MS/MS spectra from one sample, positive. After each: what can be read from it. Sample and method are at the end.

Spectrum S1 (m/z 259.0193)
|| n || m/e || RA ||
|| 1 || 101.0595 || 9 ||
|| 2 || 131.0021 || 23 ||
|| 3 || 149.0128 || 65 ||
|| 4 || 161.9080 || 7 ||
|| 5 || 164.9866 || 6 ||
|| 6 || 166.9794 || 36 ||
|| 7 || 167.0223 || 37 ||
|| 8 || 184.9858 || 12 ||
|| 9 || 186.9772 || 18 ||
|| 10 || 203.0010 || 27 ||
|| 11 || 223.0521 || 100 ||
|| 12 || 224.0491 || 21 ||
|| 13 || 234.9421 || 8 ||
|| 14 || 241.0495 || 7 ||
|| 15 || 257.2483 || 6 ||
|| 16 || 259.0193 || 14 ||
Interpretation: Likely iron adduct ion: FeC10H16O2Cl+. Eluted at 1.0 min.

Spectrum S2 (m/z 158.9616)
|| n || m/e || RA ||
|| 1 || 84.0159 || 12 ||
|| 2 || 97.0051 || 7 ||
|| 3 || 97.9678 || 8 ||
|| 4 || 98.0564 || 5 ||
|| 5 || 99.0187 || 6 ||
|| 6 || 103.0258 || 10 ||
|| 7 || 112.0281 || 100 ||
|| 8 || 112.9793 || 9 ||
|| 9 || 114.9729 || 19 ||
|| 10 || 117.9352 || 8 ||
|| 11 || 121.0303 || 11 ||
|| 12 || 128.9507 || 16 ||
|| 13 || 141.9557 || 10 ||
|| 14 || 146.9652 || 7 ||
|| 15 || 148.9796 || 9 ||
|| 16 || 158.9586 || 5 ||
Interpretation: Precursor loses CH2O to 128.9507. Eluted at 1.4 min.

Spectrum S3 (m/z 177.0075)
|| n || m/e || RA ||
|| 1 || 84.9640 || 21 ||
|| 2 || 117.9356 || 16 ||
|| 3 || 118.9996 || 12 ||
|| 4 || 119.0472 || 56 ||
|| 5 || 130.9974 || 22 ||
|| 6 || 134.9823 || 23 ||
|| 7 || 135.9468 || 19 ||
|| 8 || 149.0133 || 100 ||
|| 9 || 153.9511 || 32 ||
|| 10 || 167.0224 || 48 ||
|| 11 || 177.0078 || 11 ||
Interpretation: Ion formula probably C8H7ClNaO+. Some main peaks are unassigned, so the spectrum may be mixed. Eluted at 1.7 min.

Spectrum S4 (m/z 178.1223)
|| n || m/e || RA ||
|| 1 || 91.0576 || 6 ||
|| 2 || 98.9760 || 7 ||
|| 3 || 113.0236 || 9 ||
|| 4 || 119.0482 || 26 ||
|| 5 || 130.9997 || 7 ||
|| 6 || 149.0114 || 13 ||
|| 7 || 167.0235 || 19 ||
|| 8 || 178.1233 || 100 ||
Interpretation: Composition C11H16NO+; not identified further. Eluted at 1.8 min.

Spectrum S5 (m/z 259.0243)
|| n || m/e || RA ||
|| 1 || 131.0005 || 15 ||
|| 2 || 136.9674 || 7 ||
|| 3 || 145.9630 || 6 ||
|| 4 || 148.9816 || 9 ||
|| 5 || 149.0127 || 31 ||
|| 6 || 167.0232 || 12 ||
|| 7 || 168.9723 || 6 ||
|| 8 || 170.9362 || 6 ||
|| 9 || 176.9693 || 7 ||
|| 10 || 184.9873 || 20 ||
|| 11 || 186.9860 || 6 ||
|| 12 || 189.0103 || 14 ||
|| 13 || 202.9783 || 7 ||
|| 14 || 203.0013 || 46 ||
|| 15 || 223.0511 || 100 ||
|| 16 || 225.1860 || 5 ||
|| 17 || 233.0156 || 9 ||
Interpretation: Likely iron adduct ion: FeC9H15O5+. Eluted at 1.9 min.

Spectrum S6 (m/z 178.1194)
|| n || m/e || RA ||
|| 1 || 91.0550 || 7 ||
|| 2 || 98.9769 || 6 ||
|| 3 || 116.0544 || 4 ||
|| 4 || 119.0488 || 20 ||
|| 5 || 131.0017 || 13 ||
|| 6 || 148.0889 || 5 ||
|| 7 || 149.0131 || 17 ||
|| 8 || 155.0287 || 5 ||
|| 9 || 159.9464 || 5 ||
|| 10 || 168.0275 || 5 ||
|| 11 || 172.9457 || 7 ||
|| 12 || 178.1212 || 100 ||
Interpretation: Ion formula probably C9H17NNaO+. This scan alone may not settle the call. Eluted at 2.1 min.

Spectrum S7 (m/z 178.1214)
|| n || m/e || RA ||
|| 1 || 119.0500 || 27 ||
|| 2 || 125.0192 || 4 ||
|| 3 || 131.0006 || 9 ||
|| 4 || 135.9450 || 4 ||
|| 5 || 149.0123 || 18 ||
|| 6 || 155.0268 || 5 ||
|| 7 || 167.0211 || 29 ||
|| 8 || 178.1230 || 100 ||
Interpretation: Ion formula probably C11H16NO+. This scan alone may not settle the call. Eluted at 2.3 min.

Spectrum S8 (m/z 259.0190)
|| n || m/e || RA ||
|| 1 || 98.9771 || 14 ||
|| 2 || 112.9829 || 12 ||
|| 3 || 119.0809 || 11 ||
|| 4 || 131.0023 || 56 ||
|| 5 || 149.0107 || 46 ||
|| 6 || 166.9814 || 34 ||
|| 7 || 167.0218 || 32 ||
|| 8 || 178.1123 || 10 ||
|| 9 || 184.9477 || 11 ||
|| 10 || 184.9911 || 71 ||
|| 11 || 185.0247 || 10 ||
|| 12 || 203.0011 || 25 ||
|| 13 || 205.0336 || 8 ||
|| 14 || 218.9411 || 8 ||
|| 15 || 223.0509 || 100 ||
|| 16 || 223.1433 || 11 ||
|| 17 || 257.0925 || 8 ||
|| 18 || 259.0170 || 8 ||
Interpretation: Likely iron adduct ion: FeC10H16O2Cl+. Eluted at 2.6 min.

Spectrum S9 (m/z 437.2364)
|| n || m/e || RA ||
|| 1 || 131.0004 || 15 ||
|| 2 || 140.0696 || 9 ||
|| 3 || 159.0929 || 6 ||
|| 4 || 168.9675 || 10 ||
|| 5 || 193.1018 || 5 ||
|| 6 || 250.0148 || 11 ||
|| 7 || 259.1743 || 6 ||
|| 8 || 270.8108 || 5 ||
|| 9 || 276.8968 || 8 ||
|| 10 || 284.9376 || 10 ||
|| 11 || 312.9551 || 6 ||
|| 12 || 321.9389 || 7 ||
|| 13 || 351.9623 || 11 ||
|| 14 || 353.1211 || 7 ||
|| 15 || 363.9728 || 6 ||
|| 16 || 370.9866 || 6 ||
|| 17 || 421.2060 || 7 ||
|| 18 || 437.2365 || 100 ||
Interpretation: Composition C18H38NaO10+; not identified further. This ion alone may not settle the call. Eluted at 2.6 min.

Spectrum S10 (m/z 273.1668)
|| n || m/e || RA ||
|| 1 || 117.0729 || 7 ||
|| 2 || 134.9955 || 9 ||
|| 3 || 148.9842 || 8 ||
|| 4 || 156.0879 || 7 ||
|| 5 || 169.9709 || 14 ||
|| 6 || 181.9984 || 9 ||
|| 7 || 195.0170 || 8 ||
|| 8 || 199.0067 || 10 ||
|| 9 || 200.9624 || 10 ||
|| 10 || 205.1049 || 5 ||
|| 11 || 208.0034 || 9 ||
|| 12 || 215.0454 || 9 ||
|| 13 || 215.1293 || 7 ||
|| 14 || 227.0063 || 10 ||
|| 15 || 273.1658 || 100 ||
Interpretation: Ion formula probably C12H26NaO5+. This scan alone may not settle the call. Eluted at 2.9 min.

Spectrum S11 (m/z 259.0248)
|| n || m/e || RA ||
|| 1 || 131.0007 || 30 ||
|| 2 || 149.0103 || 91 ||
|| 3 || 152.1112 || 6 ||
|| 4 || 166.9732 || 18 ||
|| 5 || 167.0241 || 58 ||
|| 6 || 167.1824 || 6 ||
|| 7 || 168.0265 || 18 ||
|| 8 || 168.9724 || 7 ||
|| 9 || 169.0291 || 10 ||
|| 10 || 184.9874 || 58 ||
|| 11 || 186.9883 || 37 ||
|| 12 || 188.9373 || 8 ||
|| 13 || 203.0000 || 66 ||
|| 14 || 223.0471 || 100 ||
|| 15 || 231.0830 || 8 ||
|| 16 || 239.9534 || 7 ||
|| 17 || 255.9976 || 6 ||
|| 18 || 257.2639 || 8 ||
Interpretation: Likely metal adduct ion. Eluted at 3.2 min.

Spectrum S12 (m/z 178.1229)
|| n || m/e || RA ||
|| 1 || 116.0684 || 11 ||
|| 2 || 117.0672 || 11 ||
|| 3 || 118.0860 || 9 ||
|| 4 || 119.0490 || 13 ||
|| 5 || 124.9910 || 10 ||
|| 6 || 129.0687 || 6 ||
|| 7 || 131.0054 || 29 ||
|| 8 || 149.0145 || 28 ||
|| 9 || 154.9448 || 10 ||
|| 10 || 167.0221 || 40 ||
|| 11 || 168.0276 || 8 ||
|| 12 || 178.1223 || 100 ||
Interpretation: Composition C11H16NO+; not identified further. This scan alone may not settle the call. Some main peaks are unassigned, so the spectrum may be mixed. Eluted at 3.6 min.

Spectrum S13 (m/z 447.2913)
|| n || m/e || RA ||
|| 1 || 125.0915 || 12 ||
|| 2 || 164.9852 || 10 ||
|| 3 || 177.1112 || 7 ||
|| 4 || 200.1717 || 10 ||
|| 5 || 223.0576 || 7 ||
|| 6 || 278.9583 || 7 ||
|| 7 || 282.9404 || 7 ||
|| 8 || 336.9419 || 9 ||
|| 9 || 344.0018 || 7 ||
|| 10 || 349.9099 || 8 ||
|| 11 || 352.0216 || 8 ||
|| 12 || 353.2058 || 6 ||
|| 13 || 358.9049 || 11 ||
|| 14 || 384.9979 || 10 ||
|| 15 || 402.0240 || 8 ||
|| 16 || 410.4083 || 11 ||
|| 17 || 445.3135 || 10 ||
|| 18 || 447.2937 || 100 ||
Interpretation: Ion formula probably C21H44NaO8+. This ion alone may not settle the call. Eluted at 4.0 min.

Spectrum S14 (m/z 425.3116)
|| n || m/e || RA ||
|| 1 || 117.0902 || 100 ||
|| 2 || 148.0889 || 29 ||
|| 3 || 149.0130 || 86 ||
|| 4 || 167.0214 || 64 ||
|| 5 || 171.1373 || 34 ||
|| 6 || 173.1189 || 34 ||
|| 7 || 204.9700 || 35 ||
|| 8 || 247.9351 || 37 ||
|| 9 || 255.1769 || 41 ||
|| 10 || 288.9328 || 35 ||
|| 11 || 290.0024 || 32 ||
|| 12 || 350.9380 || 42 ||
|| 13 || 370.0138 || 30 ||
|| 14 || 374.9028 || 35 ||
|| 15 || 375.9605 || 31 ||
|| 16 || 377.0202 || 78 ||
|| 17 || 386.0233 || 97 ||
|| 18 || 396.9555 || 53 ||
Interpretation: [M+H]+ of C21H44O8; a weak lead is PPG (7), CC(O)COC(C)COC(C)COC(C)COC(C)COC(C)COC(C)CO or something close to it. Some main peaks are unassigned, so the spectrum may be mixed. Eluted at 4.1 min.

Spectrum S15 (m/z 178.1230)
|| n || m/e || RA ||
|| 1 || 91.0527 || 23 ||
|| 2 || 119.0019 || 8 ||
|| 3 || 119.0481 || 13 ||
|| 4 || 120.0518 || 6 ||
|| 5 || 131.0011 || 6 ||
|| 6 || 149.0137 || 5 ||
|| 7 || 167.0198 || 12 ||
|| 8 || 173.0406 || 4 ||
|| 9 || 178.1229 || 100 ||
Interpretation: Composition C11H16NO+; not identified further. Eluted at 4.2 min.

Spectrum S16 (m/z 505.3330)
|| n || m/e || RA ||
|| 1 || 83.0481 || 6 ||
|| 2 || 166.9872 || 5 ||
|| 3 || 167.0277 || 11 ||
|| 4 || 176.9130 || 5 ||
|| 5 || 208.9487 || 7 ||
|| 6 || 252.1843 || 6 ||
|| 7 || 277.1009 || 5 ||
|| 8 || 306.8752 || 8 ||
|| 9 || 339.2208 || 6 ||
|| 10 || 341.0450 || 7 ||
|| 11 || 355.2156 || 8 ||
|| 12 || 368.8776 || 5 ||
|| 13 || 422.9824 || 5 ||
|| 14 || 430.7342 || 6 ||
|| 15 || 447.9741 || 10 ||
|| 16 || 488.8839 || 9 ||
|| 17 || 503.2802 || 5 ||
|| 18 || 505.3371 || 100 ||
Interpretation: Ion formula probably C24H50NaO9+. This ion alone may not settle the call. Eluted at 4.4 min.

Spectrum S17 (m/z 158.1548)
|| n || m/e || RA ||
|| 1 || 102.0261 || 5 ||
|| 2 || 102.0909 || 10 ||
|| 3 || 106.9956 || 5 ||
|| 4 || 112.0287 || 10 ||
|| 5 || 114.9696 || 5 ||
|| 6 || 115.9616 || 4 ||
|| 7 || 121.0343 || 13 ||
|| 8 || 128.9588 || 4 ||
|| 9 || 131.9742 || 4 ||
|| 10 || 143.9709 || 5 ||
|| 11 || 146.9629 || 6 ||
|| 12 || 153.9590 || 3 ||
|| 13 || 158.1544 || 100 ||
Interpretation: Ion formula probably C9H20NO+. This scan alone may not settle the call. Eluted at 4.4 min.

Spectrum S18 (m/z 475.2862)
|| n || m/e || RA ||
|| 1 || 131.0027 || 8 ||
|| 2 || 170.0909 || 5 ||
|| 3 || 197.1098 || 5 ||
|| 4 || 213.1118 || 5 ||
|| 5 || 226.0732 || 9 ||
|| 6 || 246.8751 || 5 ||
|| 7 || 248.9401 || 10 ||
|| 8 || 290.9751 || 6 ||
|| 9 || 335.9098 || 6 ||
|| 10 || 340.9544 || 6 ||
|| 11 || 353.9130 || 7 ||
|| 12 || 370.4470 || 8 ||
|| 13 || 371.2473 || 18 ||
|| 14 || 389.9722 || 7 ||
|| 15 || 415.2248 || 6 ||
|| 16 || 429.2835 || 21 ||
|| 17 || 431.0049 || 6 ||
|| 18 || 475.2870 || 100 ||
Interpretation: Ion formula probably C28H43O4S+. This scan alone may not settle the call. Eluted at 4.7 min.

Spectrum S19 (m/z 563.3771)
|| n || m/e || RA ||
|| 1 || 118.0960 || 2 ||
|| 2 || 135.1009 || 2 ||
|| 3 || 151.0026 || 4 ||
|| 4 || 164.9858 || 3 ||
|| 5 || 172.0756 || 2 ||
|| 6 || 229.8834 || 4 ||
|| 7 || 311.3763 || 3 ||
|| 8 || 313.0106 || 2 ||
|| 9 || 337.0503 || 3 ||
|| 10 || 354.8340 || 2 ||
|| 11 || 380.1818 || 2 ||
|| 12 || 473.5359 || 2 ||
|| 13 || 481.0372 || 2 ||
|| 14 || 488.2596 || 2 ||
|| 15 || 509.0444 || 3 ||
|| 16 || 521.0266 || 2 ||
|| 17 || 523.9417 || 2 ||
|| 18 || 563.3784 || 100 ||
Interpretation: Composition C27H56NaO10+; not identified further. This ion alone may not settle the call. Eluted at 4.7 min.

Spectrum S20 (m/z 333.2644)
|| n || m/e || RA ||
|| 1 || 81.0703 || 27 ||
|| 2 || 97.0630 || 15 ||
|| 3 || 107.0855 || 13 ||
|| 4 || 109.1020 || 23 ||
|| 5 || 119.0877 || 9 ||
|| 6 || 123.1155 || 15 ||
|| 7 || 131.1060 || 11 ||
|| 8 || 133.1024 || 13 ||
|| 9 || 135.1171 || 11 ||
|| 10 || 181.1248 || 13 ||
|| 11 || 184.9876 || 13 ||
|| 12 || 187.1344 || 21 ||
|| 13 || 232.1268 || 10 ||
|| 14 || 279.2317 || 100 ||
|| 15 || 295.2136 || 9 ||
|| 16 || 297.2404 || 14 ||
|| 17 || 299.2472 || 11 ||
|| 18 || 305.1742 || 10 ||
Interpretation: C18H37O5+; most likely C18H36O5 as [M+H]+. No structure assigned. This scan alone may not settle the call. Eluted at 4.8 min.
Chance of each structure for C18H36O5 [M+H]+: Isophloionolic acid, O=C(O)CCCCCCCC(O)C(O)CCCCCCCCO: 13%; 9,10,13-trihydroxystearic acid, CCCCCC(O)CCC(O)C(O)CCCCCCCC(=O)O: 5%; 9,10,12-trihydroxyoctadecanoic acid, CCCCCCC(O)CC(O)C(O)CCCCCCCC(=O)O: 4%; something else: 78%
Assigned peaks: 297.2404 C18H33O3+ loss of 2 H2O; 279.2317 C18H31O2+ loss of 3 H2O; 135.1171 C10H15+; 131.1060 C7H15O2+; 123.1155 C9H15+; 107.0855 C8H11+; 81.0703 C6H9+

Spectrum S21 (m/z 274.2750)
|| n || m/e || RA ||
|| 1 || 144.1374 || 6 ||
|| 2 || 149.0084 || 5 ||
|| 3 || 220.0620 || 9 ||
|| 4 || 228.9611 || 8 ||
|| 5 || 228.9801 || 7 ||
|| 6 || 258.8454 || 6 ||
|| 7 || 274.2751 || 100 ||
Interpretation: Ion formula probably C16H36NO2+. Eluted at 4.9 min.

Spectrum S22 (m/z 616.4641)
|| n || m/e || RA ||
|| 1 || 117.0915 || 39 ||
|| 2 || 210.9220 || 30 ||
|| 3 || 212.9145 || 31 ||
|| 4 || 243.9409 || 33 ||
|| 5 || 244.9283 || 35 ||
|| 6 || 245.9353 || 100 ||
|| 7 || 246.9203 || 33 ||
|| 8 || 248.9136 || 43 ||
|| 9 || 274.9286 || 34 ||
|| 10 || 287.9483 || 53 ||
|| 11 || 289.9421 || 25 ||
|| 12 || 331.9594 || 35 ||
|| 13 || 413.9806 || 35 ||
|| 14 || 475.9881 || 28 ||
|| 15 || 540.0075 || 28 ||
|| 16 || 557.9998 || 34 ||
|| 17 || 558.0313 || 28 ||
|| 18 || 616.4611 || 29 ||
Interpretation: Ion formula probably C30H66NO11+. This scan alone may not settle the call. Some main peaks are unassigned, so the spectrum may be mixed. Eluted at 5.0 min.

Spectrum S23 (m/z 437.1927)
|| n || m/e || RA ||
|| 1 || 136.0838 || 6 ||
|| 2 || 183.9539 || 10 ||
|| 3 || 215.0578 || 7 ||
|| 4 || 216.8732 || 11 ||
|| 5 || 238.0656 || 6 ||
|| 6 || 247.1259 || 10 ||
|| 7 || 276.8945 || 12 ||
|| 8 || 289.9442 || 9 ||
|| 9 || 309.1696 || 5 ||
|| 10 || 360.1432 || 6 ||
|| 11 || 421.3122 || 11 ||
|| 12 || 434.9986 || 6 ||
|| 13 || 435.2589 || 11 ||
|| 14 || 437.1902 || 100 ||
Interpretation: Ion formula probably C24H30NaO6+. This scan alone may not settle the call. Eluted at 5.2 min.

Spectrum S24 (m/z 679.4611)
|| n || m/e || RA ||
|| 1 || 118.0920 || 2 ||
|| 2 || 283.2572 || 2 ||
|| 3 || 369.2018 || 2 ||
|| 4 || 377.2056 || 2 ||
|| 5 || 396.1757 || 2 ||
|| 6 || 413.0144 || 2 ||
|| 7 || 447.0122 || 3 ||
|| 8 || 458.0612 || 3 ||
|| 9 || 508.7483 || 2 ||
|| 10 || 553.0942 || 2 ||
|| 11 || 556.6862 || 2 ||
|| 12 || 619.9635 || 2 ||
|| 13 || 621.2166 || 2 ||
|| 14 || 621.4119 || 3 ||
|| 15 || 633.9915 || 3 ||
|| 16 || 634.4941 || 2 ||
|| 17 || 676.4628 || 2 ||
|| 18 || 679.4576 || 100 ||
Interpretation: Ion formula probably C33H68NaO12+. This ion alone may not settle the call. Eluted at 5.3 min.

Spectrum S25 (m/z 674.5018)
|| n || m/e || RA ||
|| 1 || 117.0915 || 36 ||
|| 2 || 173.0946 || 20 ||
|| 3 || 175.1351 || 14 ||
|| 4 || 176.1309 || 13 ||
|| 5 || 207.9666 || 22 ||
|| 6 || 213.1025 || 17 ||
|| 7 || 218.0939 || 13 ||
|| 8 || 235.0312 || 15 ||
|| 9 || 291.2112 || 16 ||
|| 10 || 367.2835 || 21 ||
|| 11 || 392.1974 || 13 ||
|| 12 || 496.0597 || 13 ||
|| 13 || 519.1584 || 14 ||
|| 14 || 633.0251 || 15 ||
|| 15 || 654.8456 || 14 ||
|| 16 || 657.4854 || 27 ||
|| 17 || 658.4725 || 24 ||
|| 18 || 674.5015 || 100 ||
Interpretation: Composition C33H72NO12+; not identified further. This scan alone may not settle the call. Eluted at 5.3 min.

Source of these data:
Instrument: maXis
Study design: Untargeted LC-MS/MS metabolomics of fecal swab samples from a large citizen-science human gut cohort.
Run details: run type: blank
Title: AmericanGut3K dataset
